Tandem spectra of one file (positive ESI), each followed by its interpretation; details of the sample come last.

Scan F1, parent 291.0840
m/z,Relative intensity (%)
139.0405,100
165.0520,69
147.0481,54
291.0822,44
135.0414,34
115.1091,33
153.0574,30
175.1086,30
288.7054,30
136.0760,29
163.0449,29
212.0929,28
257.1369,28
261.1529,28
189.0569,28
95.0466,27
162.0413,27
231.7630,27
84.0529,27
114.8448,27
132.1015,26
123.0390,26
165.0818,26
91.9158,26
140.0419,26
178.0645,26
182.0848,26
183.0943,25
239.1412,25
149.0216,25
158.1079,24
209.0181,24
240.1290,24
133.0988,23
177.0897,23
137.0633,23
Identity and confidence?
Losses from the precursor: C5H7NO3 to 162.0413. Fragments with one fitting formula: 136.0760 C8H10NO+. Commonly read as 136.0760 (tyrosine immonium), though other structures fit. No confident formula. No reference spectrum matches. Elutes at 1.9 min.

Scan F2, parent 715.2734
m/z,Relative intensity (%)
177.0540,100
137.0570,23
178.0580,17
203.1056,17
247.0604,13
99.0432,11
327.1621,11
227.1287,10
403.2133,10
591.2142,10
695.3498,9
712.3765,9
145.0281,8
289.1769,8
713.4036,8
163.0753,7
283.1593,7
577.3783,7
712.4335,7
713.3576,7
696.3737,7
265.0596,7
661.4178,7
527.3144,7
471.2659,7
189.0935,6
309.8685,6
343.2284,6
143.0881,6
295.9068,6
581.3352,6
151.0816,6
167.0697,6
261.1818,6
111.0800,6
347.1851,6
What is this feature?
Ion formula probably C38H44NaO12+. Estimated probability 0.51. Elutes at 5.3 min.
Peak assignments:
99.0432 C5H7O2+
111.0800 C7H11O+
137.0570 C6H10NaO2+
145.0281 C9H5O2+
163.0753 C10H11O2+
167.0697 C9H11O3+
177.0540 C10H9O3+
227.1287 C12H19O4+
247.0604 C13H11O5+
261.1818 C15H26NaO2+
289.1769 C16H26NaO3+
343.2284 C22H31O3+
403.2133 C23H31O6+

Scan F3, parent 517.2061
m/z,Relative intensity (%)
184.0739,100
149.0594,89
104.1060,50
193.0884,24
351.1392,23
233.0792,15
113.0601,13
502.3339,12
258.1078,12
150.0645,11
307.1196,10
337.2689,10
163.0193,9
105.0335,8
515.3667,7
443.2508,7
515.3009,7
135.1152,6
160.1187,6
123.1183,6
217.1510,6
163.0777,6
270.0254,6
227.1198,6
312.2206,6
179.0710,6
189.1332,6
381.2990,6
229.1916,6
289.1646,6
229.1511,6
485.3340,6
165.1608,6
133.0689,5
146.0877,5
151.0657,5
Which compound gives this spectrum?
Fragments with one fitting formula: 113.0601 C6H9O2+, 104.1060 C5H14NO+. Commonly read as 104.1060 (choline), though other structures fit. No confident formula. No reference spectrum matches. Elutes at 5.9 min.

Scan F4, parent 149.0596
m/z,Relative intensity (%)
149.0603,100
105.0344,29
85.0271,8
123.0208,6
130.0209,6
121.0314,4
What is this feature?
Ion C9H9O2+, likely [M+H]+ of C9H8O2; structure open. Estimated probability 0.80. Elutes at 7.1 min.
Ranked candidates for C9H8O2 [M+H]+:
30% Vinyl benzoate, C=COC(=O)c1ccccc1
4% 2,4-benzodioxepine, C1=c2ccccc2=COCO1
66% something else
Peak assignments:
105.0344 C7H5O+ (C2H4O lost)
149.0603 C9H9O2+ precursor

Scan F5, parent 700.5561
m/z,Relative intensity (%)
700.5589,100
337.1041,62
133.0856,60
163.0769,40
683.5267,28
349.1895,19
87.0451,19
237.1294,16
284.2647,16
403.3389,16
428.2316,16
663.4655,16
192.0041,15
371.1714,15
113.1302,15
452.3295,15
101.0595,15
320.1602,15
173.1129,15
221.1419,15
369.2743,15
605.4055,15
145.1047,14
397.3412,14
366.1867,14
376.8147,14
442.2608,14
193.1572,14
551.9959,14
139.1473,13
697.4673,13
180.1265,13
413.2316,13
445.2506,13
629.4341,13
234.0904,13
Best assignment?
Losses from the precursor: NH3 to 683.5267. Fragments with one fitting formula: 139.1473 C10H19+. No confident formula. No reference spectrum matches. Elutes at 8.0 min.

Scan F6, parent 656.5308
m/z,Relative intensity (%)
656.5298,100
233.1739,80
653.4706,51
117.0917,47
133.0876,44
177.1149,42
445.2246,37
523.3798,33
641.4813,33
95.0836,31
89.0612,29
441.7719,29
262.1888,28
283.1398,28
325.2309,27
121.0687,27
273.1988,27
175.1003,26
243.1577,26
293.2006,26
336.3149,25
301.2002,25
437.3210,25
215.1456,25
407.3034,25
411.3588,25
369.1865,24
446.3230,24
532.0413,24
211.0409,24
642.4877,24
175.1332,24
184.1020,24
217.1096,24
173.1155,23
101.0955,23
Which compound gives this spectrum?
Ion formula probably C34H74NO10+. Elutes at 8.1 min.

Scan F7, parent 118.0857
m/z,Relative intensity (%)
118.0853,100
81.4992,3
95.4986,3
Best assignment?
Ion formula probably C5H12NO2+. A better scan would help confirm this. Elutes at 8.1 min.

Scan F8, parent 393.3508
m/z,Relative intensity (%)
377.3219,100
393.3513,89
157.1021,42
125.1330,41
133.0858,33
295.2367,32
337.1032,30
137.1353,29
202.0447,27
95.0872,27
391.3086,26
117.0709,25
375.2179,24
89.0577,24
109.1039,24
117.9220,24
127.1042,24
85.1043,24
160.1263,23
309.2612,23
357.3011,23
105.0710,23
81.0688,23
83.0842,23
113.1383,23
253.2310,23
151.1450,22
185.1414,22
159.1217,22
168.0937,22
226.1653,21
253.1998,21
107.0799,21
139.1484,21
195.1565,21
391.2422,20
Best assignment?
Fragments with one fitting formula: 157.1021 C12H13+, 139.1484 C10H19+, 125.1330 C9H17+, 117.0709 C9H9+. No confident formula. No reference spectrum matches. Elutes at 8.2 min.

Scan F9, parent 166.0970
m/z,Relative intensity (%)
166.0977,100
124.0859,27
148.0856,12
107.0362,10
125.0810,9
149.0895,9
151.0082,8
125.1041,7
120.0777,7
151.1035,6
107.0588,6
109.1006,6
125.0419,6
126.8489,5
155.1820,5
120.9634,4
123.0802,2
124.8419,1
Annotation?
Ion formula C8H12N3O+; adduct and structure open. A better scan would help confirm this. Elutes at 8.8 min.

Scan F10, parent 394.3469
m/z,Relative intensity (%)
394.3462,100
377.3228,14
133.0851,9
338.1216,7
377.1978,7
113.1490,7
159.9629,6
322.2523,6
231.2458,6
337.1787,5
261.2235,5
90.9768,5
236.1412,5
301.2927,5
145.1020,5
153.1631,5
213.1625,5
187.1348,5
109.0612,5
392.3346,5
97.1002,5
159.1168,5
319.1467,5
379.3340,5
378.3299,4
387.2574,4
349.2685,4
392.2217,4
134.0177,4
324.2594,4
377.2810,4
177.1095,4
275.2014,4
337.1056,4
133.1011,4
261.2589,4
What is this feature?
Fragments with one fitting formula: 159.1168 C12H15+, 153.1631 C11H21+, 145.1020 C11H13+, 133.1011 C10H13+, 97.1002 C7H13+. No confident formula. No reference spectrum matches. Elutes at 9.1 min.

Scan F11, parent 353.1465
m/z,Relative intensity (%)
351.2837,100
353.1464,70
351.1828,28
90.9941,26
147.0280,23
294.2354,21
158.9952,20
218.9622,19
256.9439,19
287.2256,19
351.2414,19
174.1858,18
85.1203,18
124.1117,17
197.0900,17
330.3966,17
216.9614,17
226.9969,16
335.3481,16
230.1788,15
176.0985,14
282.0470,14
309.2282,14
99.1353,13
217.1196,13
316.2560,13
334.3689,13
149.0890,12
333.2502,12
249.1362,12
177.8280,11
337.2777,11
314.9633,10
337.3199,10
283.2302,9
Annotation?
Fragments with one fitting formula: 174.1858 C10H24NO+, 124.1117 C8H14N+. No confident formula. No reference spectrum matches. Elutes at 9.6 min.

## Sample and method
Source: Homo sapiens
Mass spectrometer: maXis
Preparation in this study: Swabs of body sites and surfboard extracted; C18 reversed-phase LC-MS in positive mode on a maXis QTOF.
Method: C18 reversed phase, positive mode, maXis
Material: skin swab: Hand
Study: Surferbiome Ireland
Keywords: surfer, american gut
